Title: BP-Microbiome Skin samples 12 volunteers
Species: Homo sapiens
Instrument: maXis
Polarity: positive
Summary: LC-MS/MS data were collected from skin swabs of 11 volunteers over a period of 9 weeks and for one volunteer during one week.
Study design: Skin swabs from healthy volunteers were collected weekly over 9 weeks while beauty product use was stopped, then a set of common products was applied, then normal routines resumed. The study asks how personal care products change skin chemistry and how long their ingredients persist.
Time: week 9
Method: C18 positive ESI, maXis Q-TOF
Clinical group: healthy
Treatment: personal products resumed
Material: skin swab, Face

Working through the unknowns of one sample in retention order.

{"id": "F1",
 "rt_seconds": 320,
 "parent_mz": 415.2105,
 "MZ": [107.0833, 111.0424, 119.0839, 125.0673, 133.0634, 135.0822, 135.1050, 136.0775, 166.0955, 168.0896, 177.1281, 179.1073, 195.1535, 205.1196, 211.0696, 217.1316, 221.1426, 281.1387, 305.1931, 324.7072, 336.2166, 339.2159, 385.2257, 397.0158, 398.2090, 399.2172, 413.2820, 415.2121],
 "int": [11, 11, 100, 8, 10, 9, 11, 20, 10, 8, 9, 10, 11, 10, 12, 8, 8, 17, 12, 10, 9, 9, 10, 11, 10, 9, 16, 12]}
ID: Likely formula C24H30O6 ([M+H]+, ion C24H31O6+). (p = 0.73).
Peak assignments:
119.0839: C9H11+
133.0634: C9H9O+
177.1281: C12H17O+
179.1073: C11H15O2+
281.1387: C15H21O5+
415.2121: precursor
Possible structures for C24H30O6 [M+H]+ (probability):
0.13 Dimethyldibenzylidene sorbitol, Cc1ccc(C2OC3COC(c4ccc(C)c(C)c4)OC3C(C(O)CO)O2)cc1C
0.11 CCc1ccc(C2OC3COC(c4ccc(CC)cc4)OC3C(C(O)CO)O2)cc1
0.76 other

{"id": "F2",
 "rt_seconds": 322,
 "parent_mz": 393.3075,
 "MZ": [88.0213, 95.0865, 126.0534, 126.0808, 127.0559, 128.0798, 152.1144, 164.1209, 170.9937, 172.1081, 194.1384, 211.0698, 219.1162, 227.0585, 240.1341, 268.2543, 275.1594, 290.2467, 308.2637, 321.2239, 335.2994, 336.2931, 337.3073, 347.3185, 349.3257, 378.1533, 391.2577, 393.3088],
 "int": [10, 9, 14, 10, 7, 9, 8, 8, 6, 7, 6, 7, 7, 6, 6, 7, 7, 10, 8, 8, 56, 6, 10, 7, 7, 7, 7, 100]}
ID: Composition C21H42N2NaO3+; not identified further. Another ion of the same compound would help confirm this.

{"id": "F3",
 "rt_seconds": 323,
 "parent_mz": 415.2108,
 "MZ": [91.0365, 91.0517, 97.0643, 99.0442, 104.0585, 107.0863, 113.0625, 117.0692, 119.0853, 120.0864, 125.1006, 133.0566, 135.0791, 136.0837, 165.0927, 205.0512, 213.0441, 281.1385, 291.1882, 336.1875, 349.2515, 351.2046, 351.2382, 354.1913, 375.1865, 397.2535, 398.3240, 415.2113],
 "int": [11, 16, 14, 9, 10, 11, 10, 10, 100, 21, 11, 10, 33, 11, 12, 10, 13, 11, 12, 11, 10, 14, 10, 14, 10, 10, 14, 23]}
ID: Likely formula C22H32O6 ([M+Na]+, ion C22H32NaO6+). (p = 0.81).
Peak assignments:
97.0643: C6H9O+
99.0442: C5H7O2+
107.0863: C8H11+
117.0692: C9H9+
119.0853: C9H11+
281.1385: C15H21O5+
415.2113: precursor
Possible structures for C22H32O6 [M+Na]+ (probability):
0.43 CC(=O)OCC(=CC(=O)O)CCC1C(C=O)=CC(O)C2C(C)(C)CCCC12C
0.57 other

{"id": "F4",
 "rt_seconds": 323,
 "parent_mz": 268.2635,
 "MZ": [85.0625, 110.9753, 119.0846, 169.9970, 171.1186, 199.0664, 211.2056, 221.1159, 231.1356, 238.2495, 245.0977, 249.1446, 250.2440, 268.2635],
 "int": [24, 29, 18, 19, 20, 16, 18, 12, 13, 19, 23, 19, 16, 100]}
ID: Tentative composition C17H34NO+. A better scan would help confirm this. Much of the strong signal is not assigned to this ion.

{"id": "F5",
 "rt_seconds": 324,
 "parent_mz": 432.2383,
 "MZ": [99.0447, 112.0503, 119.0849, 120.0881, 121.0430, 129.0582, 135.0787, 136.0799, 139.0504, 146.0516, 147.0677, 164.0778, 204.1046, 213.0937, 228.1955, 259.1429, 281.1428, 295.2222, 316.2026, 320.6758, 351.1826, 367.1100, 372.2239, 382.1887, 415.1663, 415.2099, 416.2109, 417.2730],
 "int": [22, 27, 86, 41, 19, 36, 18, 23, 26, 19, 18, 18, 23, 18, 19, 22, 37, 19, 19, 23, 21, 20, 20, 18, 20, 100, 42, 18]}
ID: Composition C24H34NO6+; not identified further. A better scan would help confirm this.

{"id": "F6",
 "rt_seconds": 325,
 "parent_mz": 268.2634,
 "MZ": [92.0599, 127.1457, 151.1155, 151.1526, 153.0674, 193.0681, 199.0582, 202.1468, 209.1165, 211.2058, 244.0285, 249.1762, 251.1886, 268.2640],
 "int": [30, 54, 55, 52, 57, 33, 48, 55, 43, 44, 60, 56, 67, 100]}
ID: Tentative composition C17H34NO+. A better scan would help confirm this. Much of the strong signal is not assigned to this ion.

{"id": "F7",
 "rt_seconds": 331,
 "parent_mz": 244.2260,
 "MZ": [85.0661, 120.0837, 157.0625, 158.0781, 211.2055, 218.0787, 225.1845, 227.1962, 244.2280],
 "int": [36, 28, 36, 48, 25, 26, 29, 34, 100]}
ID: Tentative composition C14H30NO2+.

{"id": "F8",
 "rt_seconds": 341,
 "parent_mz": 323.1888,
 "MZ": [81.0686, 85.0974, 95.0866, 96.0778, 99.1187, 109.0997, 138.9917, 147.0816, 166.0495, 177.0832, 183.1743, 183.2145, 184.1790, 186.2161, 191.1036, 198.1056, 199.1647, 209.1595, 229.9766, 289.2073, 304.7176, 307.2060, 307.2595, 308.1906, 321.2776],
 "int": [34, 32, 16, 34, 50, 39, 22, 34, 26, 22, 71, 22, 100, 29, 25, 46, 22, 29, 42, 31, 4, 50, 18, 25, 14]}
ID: Composition C15H31O5S+; not identified further. A better scan would help confirm this. Much of the strong signal is not assigned to this ion.

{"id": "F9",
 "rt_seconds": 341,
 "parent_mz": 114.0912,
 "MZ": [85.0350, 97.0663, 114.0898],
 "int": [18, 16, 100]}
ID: Composition C6H12NO+; not identified further. A better scan would help confirm this.

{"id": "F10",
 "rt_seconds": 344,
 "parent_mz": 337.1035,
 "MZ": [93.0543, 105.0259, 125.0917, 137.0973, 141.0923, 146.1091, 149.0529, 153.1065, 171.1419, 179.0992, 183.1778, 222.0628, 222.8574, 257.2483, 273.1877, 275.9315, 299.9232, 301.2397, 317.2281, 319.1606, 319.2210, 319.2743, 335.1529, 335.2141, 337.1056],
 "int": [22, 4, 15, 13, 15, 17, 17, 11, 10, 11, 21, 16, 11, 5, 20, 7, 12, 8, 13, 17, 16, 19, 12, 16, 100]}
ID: Tentative composition C18H18NaO5+. Another ion of the same compound would help confirm this. Much of the strong signal is not assigned to this ion.

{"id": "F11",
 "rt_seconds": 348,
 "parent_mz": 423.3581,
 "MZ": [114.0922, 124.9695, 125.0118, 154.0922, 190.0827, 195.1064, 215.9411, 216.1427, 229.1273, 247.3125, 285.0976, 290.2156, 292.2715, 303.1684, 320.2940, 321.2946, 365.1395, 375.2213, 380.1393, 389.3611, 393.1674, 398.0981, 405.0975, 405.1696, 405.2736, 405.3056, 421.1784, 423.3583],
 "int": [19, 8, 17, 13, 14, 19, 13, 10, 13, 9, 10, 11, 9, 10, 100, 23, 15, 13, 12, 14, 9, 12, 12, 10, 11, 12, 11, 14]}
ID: Tentative composition C25H47N2O3+. A better scan would help confirm this. Much of the strong signal is not assigned to this ion.

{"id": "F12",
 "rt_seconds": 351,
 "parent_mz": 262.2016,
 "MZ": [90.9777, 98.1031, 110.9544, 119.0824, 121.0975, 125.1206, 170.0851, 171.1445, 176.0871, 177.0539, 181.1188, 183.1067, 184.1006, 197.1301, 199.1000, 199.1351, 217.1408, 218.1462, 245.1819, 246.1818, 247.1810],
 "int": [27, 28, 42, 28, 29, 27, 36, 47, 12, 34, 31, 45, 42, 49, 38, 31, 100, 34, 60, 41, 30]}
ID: Tentative composition C13H28NO4+. A better scan would help confirm this. Much of the strong signal is not assigned to this ion.

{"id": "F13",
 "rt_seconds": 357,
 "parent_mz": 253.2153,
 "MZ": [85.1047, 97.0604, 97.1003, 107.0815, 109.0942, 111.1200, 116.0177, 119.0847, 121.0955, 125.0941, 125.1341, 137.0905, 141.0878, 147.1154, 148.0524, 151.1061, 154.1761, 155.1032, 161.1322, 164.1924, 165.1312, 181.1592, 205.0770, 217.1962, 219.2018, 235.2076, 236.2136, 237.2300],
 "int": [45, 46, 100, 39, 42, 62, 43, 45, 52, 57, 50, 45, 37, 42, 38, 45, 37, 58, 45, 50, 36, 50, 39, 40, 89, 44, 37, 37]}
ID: Small ions: 97.1003 C7H13+.

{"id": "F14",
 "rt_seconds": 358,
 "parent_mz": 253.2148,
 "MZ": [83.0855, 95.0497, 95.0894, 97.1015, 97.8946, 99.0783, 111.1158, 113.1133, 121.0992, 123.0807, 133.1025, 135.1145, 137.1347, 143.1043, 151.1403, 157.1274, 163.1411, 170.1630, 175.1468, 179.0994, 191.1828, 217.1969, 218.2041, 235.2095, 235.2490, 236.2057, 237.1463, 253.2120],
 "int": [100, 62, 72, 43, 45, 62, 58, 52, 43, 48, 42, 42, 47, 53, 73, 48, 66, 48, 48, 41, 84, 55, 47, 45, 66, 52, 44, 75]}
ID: Small ions: 111.1158 C8H15+, 97.1015 C7H13+, 83.0855 C6H11+.

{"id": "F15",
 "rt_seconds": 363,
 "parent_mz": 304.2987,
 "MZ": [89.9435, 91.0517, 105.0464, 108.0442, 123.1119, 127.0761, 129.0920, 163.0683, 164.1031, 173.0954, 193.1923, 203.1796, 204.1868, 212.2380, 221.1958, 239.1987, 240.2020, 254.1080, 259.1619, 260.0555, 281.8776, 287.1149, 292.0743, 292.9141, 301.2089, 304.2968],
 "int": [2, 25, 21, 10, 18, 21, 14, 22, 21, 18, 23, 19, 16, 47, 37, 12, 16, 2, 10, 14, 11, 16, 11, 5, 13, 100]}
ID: Tentatively Benzododecinium, CCCCCCCCCCCC[N+](C)(C)Cc1ccccc1 or a related isomer (C21H38N, [M]+). Much of the strong signal is not assigned to this ion.
